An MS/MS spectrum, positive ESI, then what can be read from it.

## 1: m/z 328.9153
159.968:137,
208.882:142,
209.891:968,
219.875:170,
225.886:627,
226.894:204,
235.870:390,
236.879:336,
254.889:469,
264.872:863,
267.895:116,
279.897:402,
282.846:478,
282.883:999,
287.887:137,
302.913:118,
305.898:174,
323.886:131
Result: Likely inorganic or metal-containing ion. Elutes at 14.0 min.

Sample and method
MS platform: LTQ Orbitrap Elite
Run type: blank
Method: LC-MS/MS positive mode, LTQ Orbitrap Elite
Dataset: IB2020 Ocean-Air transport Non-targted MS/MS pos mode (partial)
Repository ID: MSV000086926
